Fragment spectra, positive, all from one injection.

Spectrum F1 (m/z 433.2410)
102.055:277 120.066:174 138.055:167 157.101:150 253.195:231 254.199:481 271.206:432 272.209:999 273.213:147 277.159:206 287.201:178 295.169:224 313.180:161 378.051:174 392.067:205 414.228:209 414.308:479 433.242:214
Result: Tentative composition C24H34NO6+. What was isolated is the M+1 isotope of that ion. It comes off at 6.3 min.

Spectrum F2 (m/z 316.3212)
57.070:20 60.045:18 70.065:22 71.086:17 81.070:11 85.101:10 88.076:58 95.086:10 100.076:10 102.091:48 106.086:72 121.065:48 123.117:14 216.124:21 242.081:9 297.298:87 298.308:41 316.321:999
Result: Composition C19H42NO2+; not identified further. It comes off at 6.4 min.
Fragment ions: 57.070 = C4H9+; 71.086 = C5H11+; 81.070 = C6H9+; 85.101 = C6H13+; 95.086 = C7H11+; 123.117 = C9H15+; 316.321 = C19H42NO2+ precursor

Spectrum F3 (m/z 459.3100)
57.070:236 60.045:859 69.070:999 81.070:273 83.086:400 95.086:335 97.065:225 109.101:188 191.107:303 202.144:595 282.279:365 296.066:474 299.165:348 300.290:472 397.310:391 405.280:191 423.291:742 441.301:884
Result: C28H43O5+; most likely C28H42O5 as [M+H]+. No structure assigned. It comes off at 6.6 min.
Chance of each structure for C28H42O5 [M+H]+: CC(C)C(C)C=CC(C)C1CCC2(O)C3=CC(=O)C45CC(O)CCC4(C)C3(CCC12C)OO5 (in silico): 0.11; none of these: 0.89
Fragment ions: 57.070 = C4H9+; 69.070 = C5H9+; 81.070 = C6H9+; 83.086 = C6H11+; 95.086 = C7H11+; 97.065 = C6H9O+; 109.101 = C8H13+; 191.107 = C12H15O2+; 299.165 = C19H23O3+; 397.310 = C27H41O2+ loss of CH2O3; 405.280 = C28H37O2+ loss of 3 H2O; 423.291 = C28H39O3+ loss of 2 H2O; 441.301 = C28H41O4+ loss of H2O

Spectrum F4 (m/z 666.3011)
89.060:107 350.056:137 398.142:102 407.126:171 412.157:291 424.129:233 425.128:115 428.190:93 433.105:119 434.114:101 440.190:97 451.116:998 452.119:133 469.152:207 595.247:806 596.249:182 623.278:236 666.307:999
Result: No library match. No confident formula. Fragments with one fitting formula: 89.060 C4H9O2+. It comes off at 6.7 min.

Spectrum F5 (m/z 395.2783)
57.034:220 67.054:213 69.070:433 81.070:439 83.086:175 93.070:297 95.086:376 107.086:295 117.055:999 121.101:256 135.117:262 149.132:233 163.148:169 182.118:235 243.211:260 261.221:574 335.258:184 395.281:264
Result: C23H39O5+; most likely C23H38O5 as [M+H]+. No structure assigned. It comes off at 6.8 min.
Fragment ions: 57.034 = C3H5O+; 67.054 = C5H7+; 69.070 = C5H9+; 81.070 = C6H9+; 83.086 = C6H11+; 93.070 = C7H9+; 95.086 = C7H11+; 107.086 = C8H11+; 117.055 = C5H9O3+; 121.101 = C9H13+; 135.117 = C10H15+; 149.132 = C11H17+; 163.148 = C12H19+; 243.211 = C18H27+; 261.221 = C18H29O+; 335.258 = C21H35O3+ loss of C2H4O2; 395.281 = C23H39O5+ precursor

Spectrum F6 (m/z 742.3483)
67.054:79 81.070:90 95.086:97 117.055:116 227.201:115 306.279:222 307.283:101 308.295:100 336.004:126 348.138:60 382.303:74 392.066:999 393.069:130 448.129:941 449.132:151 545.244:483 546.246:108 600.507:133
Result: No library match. No confident formula. Fragments with one fitting formula: 117.055 C5H9O3+, 95.086 C7H11+, 81.070 C6H9+, 67.054 C5H7+. It comes off at 6.8 min.

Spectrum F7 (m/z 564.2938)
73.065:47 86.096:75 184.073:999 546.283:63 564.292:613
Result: Tentative composition C26H47NO10P+. It comes off at 6.9 min.
Fragment ions: 73.065 = C4H9O+; 86.096 = C5H12N+; 184.073 = C5H15NO4P+; 546.283 = C26H45NO9P+ loss of H2O; 564.292 = C26H47NO10P+ precursor

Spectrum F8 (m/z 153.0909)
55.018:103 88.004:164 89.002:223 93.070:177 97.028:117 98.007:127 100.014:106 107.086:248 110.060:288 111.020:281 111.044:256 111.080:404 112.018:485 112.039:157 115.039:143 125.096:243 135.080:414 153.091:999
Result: Composition C9H13O2+; not identified further. It comes off at 7.3 min.

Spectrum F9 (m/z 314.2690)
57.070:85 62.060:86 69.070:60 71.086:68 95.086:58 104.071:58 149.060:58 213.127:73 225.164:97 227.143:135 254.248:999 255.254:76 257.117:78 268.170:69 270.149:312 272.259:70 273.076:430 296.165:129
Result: C18H36NO3+; most likely C18H35NO3 as [M+H]+. No structure assigned. It comes off at 7.4 min.

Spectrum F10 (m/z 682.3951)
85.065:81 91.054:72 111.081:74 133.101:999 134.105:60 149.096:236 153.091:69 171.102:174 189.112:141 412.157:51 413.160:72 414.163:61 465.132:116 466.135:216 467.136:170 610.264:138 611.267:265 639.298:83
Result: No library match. Ranked ion formulas (unconfirmed): C39H56NO9+ (score 0.17, explains 54%). Fragments with one fitting formula: 171.102 C9H15O3+, 153.091 C9H13O2+, 149.096 C10H13O+, 133.101 C10H13+, 111.081 C7H11O+, 91.054 C7H7+, 85.065 C5H9O+. It comes off at 7.6 min.

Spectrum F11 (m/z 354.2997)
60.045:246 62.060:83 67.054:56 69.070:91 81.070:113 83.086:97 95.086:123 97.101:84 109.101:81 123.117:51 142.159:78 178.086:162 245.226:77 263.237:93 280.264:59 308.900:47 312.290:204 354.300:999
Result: C21H40NO3+; most likely C21H39NO3 as [M+H]+. No structure assigned. Likely class: Fatty Acyls. It comes off at 8.4 min.
Chance of each structure: methyl 10-acetamido-9-hydroxyoctadecanoate, CCCCCCCCC(NC(C)=O)C(O)CCCCCCCC(=O)OC as [M+H-H2O]+: 0.18; CCCCCCCCC1N=C(C)OC1CCCCCCCC(=O)OC as [M+H]+: 0.08; methyl 8-[(2S,3R)-1-acetyl-3-octylaziridin-2-yl]octanoate, CCCCCCCCC1C(CCCCCCCC(=O)OC)N1C(C)=O as [M+H]+: 0.07; CCCCCCCCC1OC(C)=NC1CCCCCCCC(=O)OC as [M+H]+: 0.06; none of these: 0.61
Fragment ions: 60.045 = C2H6NO+; 62.060 = C2H8NO+; 67.054 = C5H7+; 69.070 = C5H9+; 81.070 = C6H9+; 83.086 = C6H11+; 95.086 = C7H11+; 97.101 = C7H13+; 109.101 = C8H13+; 123.117 = C9H15+; 142.159 = C9H20N+; 245.226 = C18H29+; 263.237 = C18H31O+ loss of C3H9NO2; 280.264 = C18H34NO+ loss of C3H6O2; 312.290 = C19H38NO2+ loss of C2H2O; 354.300 = C21H40NO3+ precursor

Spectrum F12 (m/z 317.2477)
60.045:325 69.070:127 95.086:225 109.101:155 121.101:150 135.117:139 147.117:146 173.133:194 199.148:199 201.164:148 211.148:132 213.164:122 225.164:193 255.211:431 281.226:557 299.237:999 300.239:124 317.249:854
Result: C21H33O2+; most likely C21H32O2 as [M+H]+. No structure assigned. It comes off at 8.6 min.
Chance of each structure for C21H32O2 [M+H]+: 5beta-pregnan-3,20-dione, CC(=O)C1CCC2C3CCC4CC(=O)CCC4(C)C3CCC12C: 0.16; CC12CCC(O)CC1=CCC1C2CCC2(C)C(CC=O)CCC12: 0.04; none of these: 0.80
Fragment ions: 69.070 = C5H9+; 95.086 = C7H11+; 109.101 = C8H13+; 121.101 = C9H13+; 135.117 = C10H15+; 147.117 = C11H15+; 173.133 = C13H17+; 199.148 = C15H19+; 201.164 = C15H21+; 213.164 = C16H21+; 255.211 = C19H27+ loss of C2H6O2; 281.226 = C21H29+ loss of 2 H2O; 299.237 = C21H31O+ loss of H2O; 317.249 = C21H33O2+ precursor

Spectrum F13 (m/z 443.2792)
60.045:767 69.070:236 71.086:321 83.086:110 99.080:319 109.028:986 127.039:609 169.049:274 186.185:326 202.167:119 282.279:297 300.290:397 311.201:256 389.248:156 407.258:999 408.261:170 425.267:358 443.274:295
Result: Tentative composition C27H39O5+. It comes off at 8.7 min.
Fragment ions: 69.070 = C5H9+; 71.086 = C5H11+; 83.086 = C6H11+; 99.080 = C6H11O+; 109.028 = C6H5O2+; 127.039 = C6H7O3+; 169.049 = C8H9O4+; 311.201 = C21H27O2+; 389.248 = C27H33O2+ loss of 3 H2O; 407.258 = C27H35O3+ loss of 2 H2O; 443.274 = C27H39O5+ precursor

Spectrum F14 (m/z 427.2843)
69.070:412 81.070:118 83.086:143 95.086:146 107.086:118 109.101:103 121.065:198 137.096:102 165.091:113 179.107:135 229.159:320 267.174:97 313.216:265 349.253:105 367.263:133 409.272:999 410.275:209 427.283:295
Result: Composition C27H39O4+; not identified further. It comes off at 8.8 min.
Fragment ions: 69.070 = C5H9+; 81.070 = C6H9+; 83.086 = C6H11+; 95.086 = C7H11+; 107.086 = C8H11+; 109.101 = C8H13+; 121.065 = C8H9O+; 137.096 = C9H13O+; 165.091 = C10H13O2+; 179.107 = C11H15O2+; 229.159 = C16H21O+; 267.174 = C19H23O+; 313.216 = C21H29O2+; 349.253 = C25H33O+ loss of C2H6O3; 367.263 = C25H35O2+ loss of C2H4O2; 427.283 = C27H39O4+ precursor

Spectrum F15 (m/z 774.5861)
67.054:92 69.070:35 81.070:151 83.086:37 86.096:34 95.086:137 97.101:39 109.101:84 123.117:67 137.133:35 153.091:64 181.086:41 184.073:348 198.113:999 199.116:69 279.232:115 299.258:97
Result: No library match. No confident formula. Fragments with one fitting formula: 153.091 C9H13O2+, 123.117 C9H15+, 109.101 C8H13+, 95.086 C7H11+, 81.070 C6H9+, 67.054 C5H7+. It comes off at 8.9 min.

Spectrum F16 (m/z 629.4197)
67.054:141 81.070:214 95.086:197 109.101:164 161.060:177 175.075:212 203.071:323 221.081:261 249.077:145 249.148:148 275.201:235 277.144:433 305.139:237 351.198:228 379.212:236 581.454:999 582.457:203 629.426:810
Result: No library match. No confident formula. Fragments with one fitting formula: 109.101 C8H13+, 95.086 C7H11+, 81.070 C6H9+, 67.054 C5H7+. It comes off at 9.1 min.

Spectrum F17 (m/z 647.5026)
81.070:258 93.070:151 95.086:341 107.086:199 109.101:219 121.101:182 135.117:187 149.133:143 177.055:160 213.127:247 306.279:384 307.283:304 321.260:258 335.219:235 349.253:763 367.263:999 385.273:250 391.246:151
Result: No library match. No confident formula. Fragments with one fitting formula: 149.133 C11H17+, 135.117 C10H15+, 121.101 C9H13+, 109.101 C8H13+, 107.086 C8H11+, 95.086 C7H11+, 93.070 C7H9+, 81.070 C6H9+. It comes off at 9.8 min.

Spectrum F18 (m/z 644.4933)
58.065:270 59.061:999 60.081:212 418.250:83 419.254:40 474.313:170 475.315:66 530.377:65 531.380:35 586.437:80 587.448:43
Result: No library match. No confident formula. Fragments with one fitting formula: 60.081 C3H10N+, 59.061 C2H7N2+, 58.065 C3H8N+. It comes off at 10.6 min.

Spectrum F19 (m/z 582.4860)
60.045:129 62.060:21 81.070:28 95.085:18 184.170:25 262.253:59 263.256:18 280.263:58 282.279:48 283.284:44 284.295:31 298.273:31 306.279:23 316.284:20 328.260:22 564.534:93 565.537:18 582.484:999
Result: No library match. No confident formula. Fragments with one fitting formula: 95.085 C7H11+, 81.070 C6H9+, 62.060 C2H8NO+, 60.045 C2H6NO+. It comes off at 10.7 min.

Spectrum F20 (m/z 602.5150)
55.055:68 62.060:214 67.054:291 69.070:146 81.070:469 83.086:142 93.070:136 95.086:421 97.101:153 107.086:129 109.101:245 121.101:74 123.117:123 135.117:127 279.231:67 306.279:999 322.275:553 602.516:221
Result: Tentative composition C38H68NO4+. It comes off at 10.9 min.
Fragment ions: 55.055 = C4H7+; 62.060 = C2H8NO+; 67.054 = C5H7+; 69.070 = C5H9+; 81.070 = C6H9+; 83.086 = C6H11+; 93.070 = C7H9+; 95.086 = C7H11+; 97.101 = C7H13+; 107.086 = C8H11+; 109.101 = C8H13+; 121.101 = C9H13+; 123.117 = C9H15+; 135.117 = C10H15+; 306.279 = C20H36NO+; 322.275 = C20H36NO2+; 602.516 = C38H68NO4+ precursor

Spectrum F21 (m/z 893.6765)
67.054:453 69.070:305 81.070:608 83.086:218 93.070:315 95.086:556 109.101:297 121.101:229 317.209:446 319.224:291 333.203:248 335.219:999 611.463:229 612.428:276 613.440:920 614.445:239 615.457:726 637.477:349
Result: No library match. No confident formula. Fragments with one fitting formula: 121.101 C9H13+, 109.101 C8H13+, 95.086 C7H11+, 93.070 C7H9+, 83.086 C6H11+, 81.070 C6H9+, 69.070 C5H9+, 67.054 C5H7+. It comes off at 11.1 min.

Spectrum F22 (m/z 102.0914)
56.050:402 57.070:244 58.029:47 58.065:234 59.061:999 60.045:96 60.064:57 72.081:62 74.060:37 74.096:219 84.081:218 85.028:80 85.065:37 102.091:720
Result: Composition C5H12NO+; not identified further. It comes off at 11.5 min.
Fragment ions: 56.050 = C3H6N+ loss of C2H6O; 57.070 = C4H9+ loss of CH3NO; 58.029 = C2H4NO+ loss of C3H8; 58.065 = C3H8N+ loss of C2H4O; 60.045 = C2H6NO+ loss of C3H6; 72.081 = C4H10N+ loss of CH2O; 74.096 = C4H12N+ loss of CO; 84.081 = C5H10N+ loss of H2O; 102.091 = C5H12NO+ precursor

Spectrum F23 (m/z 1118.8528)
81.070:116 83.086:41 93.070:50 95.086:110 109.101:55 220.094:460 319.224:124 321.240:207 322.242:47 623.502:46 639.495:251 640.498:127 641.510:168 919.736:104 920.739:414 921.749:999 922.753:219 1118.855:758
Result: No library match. No confident formula. Fragments with one fitting formula: 109.101 C8H13+, 95.086 C7H11+, 81.070 C6H9+. It comes off at 11.5 min.

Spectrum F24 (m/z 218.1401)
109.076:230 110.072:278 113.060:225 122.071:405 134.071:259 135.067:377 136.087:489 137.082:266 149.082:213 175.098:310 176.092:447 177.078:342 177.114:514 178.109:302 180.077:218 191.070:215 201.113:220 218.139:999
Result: Tentative composition C11H16N5+. It comes off at 11.9 min.
Fragment ions: 109.076 = C6H9N2+; 110.072 = C5H8N3+; 122.071 = C6H8N3+ loss of C5H8N2; 134.071 = C7H8N3+ loss of C4H8N2; 135.067 = C6H7N4+ loss of C5H9N; 136.087 = C7H10N3+ loss of C4H6N2; 137.082 = C6H9N4+ loss of C5H7N; 149.082 = C7H9N4+ loss of C4H7N; 175.098 = C9H11N4+ loss of C2H5N; 176.092 = C8H10N5+ loss of C3H6; 178.109 = C8H12N5+ loss of C3H4; 201.113 = C11H13N4+ loss of NH3; 218.139 = C11H16N5+ precursor

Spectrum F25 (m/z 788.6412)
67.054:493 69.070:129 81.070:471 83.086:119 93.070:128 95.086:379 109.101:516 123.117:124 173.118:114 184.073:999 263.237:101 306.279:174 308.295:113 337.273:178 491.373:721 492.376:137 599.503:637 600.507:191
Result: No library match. No confident formula. Fragments with one fitting formula: 173.118 C9H17O3+, 123.117 C9H15+, 109.101 C8H13+, 95.086 C7H11+, 93.070 C7H9+, 83.086 C6H11+, 81.070 C6H9+, 69.070 C5H9+, 67.054 C5H7+. It comes off at 12.0 min.

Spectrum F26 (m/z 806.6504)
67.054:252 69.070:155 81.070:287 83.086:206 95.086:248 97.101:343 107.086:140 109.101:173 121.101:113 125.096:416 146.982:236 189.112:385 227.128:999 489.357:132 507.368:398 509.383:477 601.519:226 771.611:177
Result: Tentative composition C48H88NO8+. It comes off at 12.0 min.
Fragment ions: 67.054 = C5H7+; 69.070 = C5H9+; 81.070 = C6H9+; 83.086 = C6H11+; 95.086 = C7H11+; 97.101 = C7H13+; 107.086 = C8H11+; 109.101 = C8H13+; 121.101 = C9H13+; 125.096 = C8H13O+; 189.112 = C9H17O4+; 227.128 = C12H19O4+; 489.357 = C30H49O5+; 507.368 = C30H51O6+; 509.383 = C30H53O6+; 601.519 = C39H69O4+

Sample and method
Sample origin: Alternaria
Instrument: Q Exactive
Preparation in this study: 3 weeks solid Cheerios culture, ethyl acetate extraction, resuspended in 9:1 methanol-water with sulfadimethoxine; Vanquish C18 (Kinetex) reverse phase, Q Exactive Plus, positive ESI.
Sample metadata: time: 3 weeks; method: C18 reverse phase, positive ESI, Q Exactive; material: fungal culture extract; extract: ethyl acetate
Study: Chemical and Genetic Fungal Diversity
Repository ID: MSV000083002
